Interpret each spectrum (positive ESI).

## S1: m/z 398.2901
(351.279 37%)
(350.278 100%)
(145.101 26%) (C11H13+)
(133.086 35%)
(109.101 28%) (C8H13+)
(107.085 31%) (C8H11+)
(105.070 29%) (C8H9+)
(95.085 23%) (C7H11+)
(93.070 26%) (C7H9+)
(89.060 76%)
(81.070 32%) (C6H9+)
(79.054 26%) (C6H7+)
(73.029 74%) (C3H5O2+)
(67.055 23%) (C5H7+)
Annotation: Likely formula C22H36O5 ([M+NH4]+, ion C22H40NO5+). Confidence 0.86. Eluted at 199 s.
Ranked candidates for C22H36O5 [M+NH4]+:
- Limaprost, CCCCC(C)CC(O)C=CC1C(O)CC(=O)C1CCCCC=CC(=O)O (18%)
- 16,16-dimethyl Prostaglandin E2, CCCCC(C)(C)C(O)C=CC1C(O)CC(=O)C1CC=CCCCC(=O)O (4%)
- something else (78%)

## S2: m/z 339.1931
(339.193 100%) (C20H28NaO3+ precursor)
(322.237 21%)
(321.183 9%) (C20H26NaO2+)
(303.230 10%)
(207.101 11%) (C12H15O3+)
(177.128 12%) (C12H17O+)
(135.117 9%) (C10H15+)
(107.049 8%) (C7H7O+)
(105.070 8%) (C8H9+)
(95.085 7%) (C7H11+)
(93.070 11%) (C7H9+)
(81.070 8%) (C6H9+)
(73.029 9%) (C3H5O2+)
(71.086 7%) (C5H11+)
Annotation: Ion formula probably C20H28NaO3+. Confidence 0.66. Eluted at 200 s.
Ranked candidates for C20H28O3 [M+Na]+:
- hydroxyretinoate, CC(C=CC1=C(C)C(O)CCC1(C)C)=CC=CC(C)=CC(=O)O (8%)
- 5,6-epoxyretinoate, CC(C=CC12OC1(C)CCCC2(C)C)=CC=CC(C)=CC(=O)O (3%)
- something else (89%)

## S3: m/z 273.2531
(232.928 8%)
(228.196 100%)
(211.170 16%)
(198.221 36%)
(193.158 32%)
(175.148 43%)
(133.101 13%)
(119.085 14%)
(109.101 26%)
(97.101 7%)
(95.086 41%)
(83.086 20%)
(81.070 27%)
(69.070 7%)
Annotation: Mass differences fit C2H7N to 228.196, C2H5NO2 to 198.221. By mass alone: 97.101 C7H13+, 83.086 C6H11+, 69.070 C5H9+. Tentative formulas, best first: C15H33N2O2+, score 0.25. Eluted at 200 s.

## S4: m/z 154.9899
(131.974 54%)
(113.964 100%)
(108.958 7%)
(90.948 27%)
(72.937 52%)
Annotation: Likely inorganic or metal-containing ion. Confidence 0.80. Eluted at 200 s.

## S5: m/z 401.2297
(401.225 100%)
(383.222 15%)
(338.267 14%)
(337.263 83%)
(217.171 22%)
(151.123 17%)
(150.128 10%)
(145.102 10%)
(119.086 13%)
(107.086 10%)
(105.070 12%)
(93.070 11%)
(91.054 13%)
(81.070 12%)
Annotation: By mass alone: 151.123 C9H15N2+, 150.128 C10H16N+, 145.102 C11H13+, 119.086 C9H11+, 107.086 C8H11+, 105.070 C8H9+, 93.070 C7H9+, 91.054 C7H7+, 81.070 C6H9+. Eluted at 203 s.

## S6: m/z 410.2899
(374.278 14%)
(373.274 13%)
(356.267 75%)
(355.263 100%)
(349.274 17%) (C22H37O3+)
(213.164 14%) (C16H21+)
(159.117 18%) (C12H15+)
(145.101 17%) (C11H13+)
(119.086 13%) (C9H11+)
(107.086 17%) (C8H11+)
(105.070 16%) (C8H9+)
(95.086 17%) (C7H11+)
(93.070 17%) (C7H9+)
(81.070 14%) (C6H9+)
Annotation: Likely formula C23H39NO5 ([M+H]+, ion C23H40NO5+). This scan alone may not settle the call. Confidence 0.78. Eluted at 204 s.

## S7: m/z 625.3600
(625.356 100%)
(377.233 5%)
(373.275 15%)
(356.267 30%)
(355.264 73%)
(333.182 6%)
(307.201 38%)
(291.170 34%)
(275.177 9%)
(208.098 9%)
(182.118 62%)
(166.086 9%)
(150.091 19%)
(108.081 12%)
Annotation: By mass alone: 150.091 C9H12NO+, 108.081 C7H10N+. Eluted at 205 s.

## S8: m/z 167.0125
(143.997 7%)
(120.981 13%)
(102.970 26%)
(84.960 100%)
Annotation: Likely inorganic or metal-containing ion. Confidence 0.80. Eluted at 209 s.

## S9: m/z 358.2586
(340.197 5%)
(296.194 6%)
(295.190 38%) (C17H27O4+)
(278.182 14%)
(277.179 100%) (C17H25O3+)
(249.185 6%) (C16H25O2+)
(231.174 6%) (C16H23O+)
(203.180 7%)
(147.117 7%) (C11H15+)
(137.060 29%) (C8H9O2+)
(135.117 5%) (C10H15+)
(133.101 6%) (C10H13+)
(109.101 11%) (C8H13+)
(81.070 8%) (C6H9+)
Annotation: Likely formula C19H32O5 ([M+NH4]+, ion C19H36NO5+). Confidence 0.82. Eluted at 210 s.
Ranked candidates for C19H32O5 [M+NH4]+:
- COC(=O)CCCCCCCCCCC1(OC)OC(=O)C(C)=C1C (34%)
- COC1(OC)CC(=O)C(CCCCCCCCCCO)=C(C)C1=O (4%)
- something else (62%)

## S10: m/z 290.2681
(290.268 100%) (C16H36NO3+ precursor)
(273.187 5%)
(243.251 3%)
(242.248 35%) (C15H32NO+)
(122.081 7%) (C4H12NO3+)
(118.086 3%) (C5H12NO2+)
(107.085 3%) (C8H11+)
(106.086 10%) (C4H12NO2+)
(88.076 10%) (C4H10NO+)
(74.060 6%) (C3H8NO+)
(71.086 6%) (C5H11+)
(58.066 4%) (C3H8N+)
(57.070 5%) (C4H9+)
(56.050 6%) (C3H6N+)
Annotation: Ion formula probably C16H36NO3+. Confidence 0.84. Eluted at 211 s.
Ranked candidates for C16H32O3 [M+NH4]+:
- hydroxyhexadecanoate, CCCCCCCCCCCCCCC(O)C(=O)O (7%)
- 16-hydroxypalmitic acid, O=C(O)CCCCCCCCCCCCCCCO (5%)
- something else (88%)

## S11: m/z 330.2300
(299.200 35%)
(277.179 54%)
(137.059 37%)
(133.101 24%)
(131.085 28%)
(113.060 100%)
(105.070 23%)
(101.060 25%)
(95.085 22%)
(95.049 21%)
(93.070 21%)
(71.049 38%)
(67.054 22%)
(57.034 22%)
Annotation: By mass alone: 113.060 C6H9O2+, 105.070 C8H9+, 101.060 C5H9O2+, 95.085 C7H11+, 93.070 C7H9+, 71.049 C4H7O+, 67.054 C5H7+, 57.034 C3H5O+. Eluted at 211 s.

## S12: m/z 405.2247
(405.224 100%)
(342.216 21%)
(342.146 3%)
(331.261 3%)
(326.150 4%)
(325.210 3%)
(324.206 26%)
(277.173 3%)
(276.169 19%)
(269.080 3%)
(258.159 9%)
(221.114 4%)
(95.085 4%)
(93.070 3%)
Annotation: By mass alone: 95.085 C7H11+, 93.070 C7H9+. Eluted at 212 s.

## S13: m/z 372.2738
(355.263 100%)
(149.096 56%) (C10H13O+)
(145.101 70%) (C11H13+)
(133.086 52%)
(131.086 63%) (C10H11+)
(123.080 78%) (C8H11O+)
(121.101 47%) (C9H13+)
(107.086 48%) (C8H11+)
(105.070 56%) (C8H9+)
(95.086 71%) (C7H11+)
(93.070 58%) (C7H9+)
(89.060 90%)
(81.070 65%) (C6H9+)
(67.055 68%) (C5H7+)
Annotation: Likely formula C20H34O5 ([M+NH4]+, ion C20H38NO5+). Confidence 0.90. Eluted at 213 s.

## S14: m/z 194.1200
(194.117 100%) (C11H16NO2+ precursor)
(135.044 51%) (C8H7O2+)
(133.086 4%)
(89.060 19%)
(87.044 3%) (C4H7O2+)
(58.066 16%) (C3H8N+)
Annotation: Likely formula C11H15NO2 ([M+H]+, ion C11H16NO2+). Confidence 0.82. Eluted at 214 s.
Ranked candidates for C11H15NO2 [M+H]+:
- Butyl 4-aminobenzoate, CCCCOC(=O)c1ccc(N)cc1 (20%)
- pentyl pyridine-4-carboxylate, CCCCCOC(=O)c1ccncc1 (4%)
- something else (76%)

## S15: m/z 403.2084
(403.208 100%) (C21H32NaO6+ precursor)
(386.306 3%)
(385.237 3%)
(385.195 2%)
(186.149 3%)
(183.063 5%) (C7H12NaO4+)
(111.081 2%) (C7H11O+)
(109.101 2%) (C8H13+)
(105.070 3%) (C8H9+)
(95.086 3%) (C7H11+)
(93.070 3%) (C7H9+)
(81.070 3%) (C6H9+)
(79.054 3%) (C6H7+)
(67.055 6%) (C5H7+)
Annotation: Ion formula probably C21H32NaO6+. Confidence 0.78. Eluted at 214 s.

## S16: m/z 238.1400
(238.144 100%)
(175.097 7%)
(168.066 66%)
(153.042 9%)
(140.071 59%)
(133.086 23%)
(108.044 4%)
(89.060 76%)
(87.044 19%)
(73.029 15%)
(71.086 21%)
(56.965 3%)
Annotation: By mass alone: 133.086 C6H13O3+, 89.060 C4H9O2+, 87.044 C4H7O2+, 73.029 C3H5O2+, 71.086 C5H11+. Eluted at 215 s.

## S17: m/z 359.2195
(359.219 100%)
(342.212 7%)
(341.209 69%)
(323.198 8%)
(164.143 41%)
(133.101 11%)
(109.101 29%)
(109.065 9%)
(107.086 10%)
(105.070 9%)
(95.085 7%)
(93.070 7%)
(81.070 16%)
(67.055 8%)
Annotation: Mass differences fit H2O to 341.209, 2 H2O to 323.198. By mass alone: 164.143 C11H18N+, 133.101 C10H13+, 109.101 C8H13+, 109.065 C7H9O+, 107.086 C8H11+, 105.070 C8H9+, 95.085 C7H11+, 93.070 C7H9+, 81.070 C6H9+, 67.055 C5H7+. Eluted at 216 s.

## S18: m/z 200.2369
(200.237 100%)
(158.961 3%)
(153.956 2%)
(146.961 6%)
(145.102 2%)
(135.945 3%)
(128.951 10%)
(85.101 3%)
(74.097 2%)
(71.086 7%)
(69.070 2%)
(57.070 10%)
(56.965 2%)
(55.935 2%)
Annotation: The ion is C13H30N+. Eluted at 217 s.

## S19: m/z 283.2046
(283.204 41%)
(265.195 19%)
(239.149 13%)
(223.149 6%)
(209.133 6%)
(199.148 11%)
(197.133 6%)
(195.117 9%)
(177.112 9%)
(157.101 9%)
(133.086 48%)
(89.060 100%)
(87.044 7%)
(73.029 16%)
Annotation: The ion is C20H27O+. This scan alone may not settle the call. Some main peaks are unassigned, so the spectrum may be mixed. Eluted at 218 s.

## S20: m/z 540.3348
(504.314 100%) (C29H46NO4S+)
(460.348 21%)
(459.344 39%)
(441.334 19%)
(379.300 57%) (C27H39O+)
(351.305 19%) (C26H39+)
(215.180 17%) (C16H23+)
(201.164 34%) (C15H21+)
(175.148 19%) (C13H19+)
(161.132 19%) (C12H17+)
(159.117 17%) (C12H15+)
(149.132 16%) (C11H17+)
(147.117 13%) (C11H15+)
(81.070 13%) (C6H9+)
Annotation: Ion formula probably C29H50NO6S+. Class: Steroids and steroid derivatives. This scan alone may not settle the call. Confidence 0.80. Eluted at 218 s.

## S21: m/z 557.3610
(505.315 13%)
(504.314 100%) (C29H46NO4S+)
(379.300 35%)
(354.173 8%) (C18H28NO4S+)
(351.305 15%) (C26H39+)
(215.180 9%) (C16H23+)
(201.164 17%) (C15H21+)
(175.148 10%) (C13H19+)
(161.132 11%) (C12H17+)
(159.116 9%) (C12H15+)
(149.133 7%) (C11H17+)
(147.117 7%) (C11H15+)
(135.117 9%) (C10H15+)
(109.101 8%) (C8H13+)
Annotation: Likely formula C29H49NO6S ([M+NH4]+, ion C29H53N2O6S+). Class: Steroids and steroid derivatives. Confidence 0.79. Eluted at 218 s.

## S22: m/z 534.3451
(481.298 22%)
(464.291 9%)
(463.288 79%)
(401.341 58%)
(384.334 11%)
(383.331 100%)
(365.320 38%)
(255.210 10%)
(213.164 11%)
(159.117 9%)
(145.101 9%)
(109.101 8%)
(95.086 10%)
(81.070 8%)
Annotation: Likely formula C27H48O7S ([M+NH4]+, ion C27H52NO7S+). Eluted at 219 s.

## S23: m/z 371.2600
(371.259 60%) (C24H35O3+ precursor)
(353.248 100%) (C24H33O2+)
(335.237 16%) (C24H31O+)
(311.200 19%) (C21H27O2+)
(252.187 14%) (C19H24+•)
(245.153 14%) (C16H21O2+)
(211.148 16%) (C16H19+)
(159.117 18%) (C12H15+)
(157.101 13%) (C12H13+)
(145.101 13%) (C11H13+)
(133.086 31%)
(95.086 17%) (C7H11+)
(89.060 52%)
(81.070 12%) (C6H9+)
Annotation: Likely formula C24H38O5 ([M+H-2H2O]+, ion C24H35O3+). Class: Steroids and steroid derivatives. Confidence 0.82. Eluted at 220 s.

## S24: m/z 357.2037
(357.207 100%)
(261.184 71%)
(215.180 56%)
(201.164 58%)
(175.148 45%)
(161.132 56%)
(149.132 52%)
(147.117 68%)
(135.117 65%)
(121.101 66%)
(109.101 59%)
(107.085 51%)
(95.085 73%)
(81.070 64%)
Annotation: By mass alone: 161.132 C12H17+, 149.132 C11H17+, 147.117 C11H15+, 135.117 C10H15+, 121.101 C9H13+, 109.101 C8H13+, 107.085 C8H11+, 95.085 C7H11+, 81.070 C6H9+. Eluted at 221 s.

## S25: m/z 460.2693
(231.251 20%)
(230.248 100%) (C14H32NO+)
(135.081 7%) (C9H11O+)
(133.086 9%)
(119.085 21%) (C9H11+)
(89.060 12%)
(73.029 7%) (C3H5O2+)
(58.066 12%) (C3H8N+)
Annotation: Likely formula C26H37NO6 ([M+H]+, ion C26H38NO6+). This scan alone may not settle the call. Confidence 0.77. Eluted at 222 s.

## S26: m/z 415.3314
(415.332 100%) (C26H43N2O2+ precursor)
(397.312 1%)
(383.220 1%)
(177.113 1%)
(135.081 1%) (C9H11O+)
(133.086 4%)
(121.101 1%) (C9H13+)
(120.089 1%)
(119.085 11%) (C9H11+)
(105.070 1%) (C8H9+)
(95.085 1%) (C7H11+)
(89.060 7%)
(81.070 1%) (C6H9+)
(73.029 2%) (C3H5O2+)
Annotation: Ion formula probably C26H43N2O2+. This scan alone may not settle the call. Confidence 0.84. Eluted at 227 s.

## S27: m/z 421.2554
(421.256 100%) (C22H38NaO6+ precursor)
(403.246 4%) (C22H36NaO5+)
(389.229 2%) (C21H34NaO5+)
(183.063 48%) (C7H12NaO4+)
Annotation: Ion formula probably C22H38NaO6+. Confidence 0.83. Eluted at 228 s.
Ranked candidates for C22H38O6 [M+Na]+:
- CC(=CCCC(=CCO)CO)CCC=C(C)CC(CC(=O)O)C(O)C(C)(C)O (12%)
- CC(=CCCC(=CCO)CO)CCC=C(C)CC(O)C(CC(=O)O)C(C)(C)O (6%)
- something else (82%)

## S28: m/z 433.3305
(397.310 10%) (C27H41O2+)
(136.084 10%)
(135.080 36%) (C9H11O+)
(129.055 4%) (C6H9O3+)
(120.089 27%)
(119.085 100%) (C9H11+)
(107.085 11%) (C8H11+)
(69.034 9%) (C4H5O+)
Annotation: Ion formula probably C27H45O4+. Confidence 0.52. Eluted at 230 s.

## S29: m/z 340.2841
(322.261 45%)
(321.257 67%)
(227.179 10%) (C17H23+)
(213.164 12%)
(211.148 10%)
(199.148 17%)
(159.117 13%) (C12H15+)
(145.101 9%) (C11H13+)
(128.070 100%) (C6H10NO2+)
(107.085 9%) (C8H11+)
(95.085 10%) (C7H11+)
(85.065 15%) (C5H9O+)
(82.065 11%) (C5H8N+)
(81.070 11%) (C6H9+)
Annotation: Ion formula probably C20H38NO3+. Confidence 0.64. Eluted at 235 s.

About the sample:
Source given for the study: environmental samples
Mass spectrometer: Q Exactive
Preparation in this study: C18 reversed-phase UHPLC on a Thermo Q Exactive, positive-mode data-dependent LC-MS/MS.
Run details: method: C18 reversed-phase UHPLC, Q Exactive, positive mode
Study: EMP 500 Metabolomics
MassIVE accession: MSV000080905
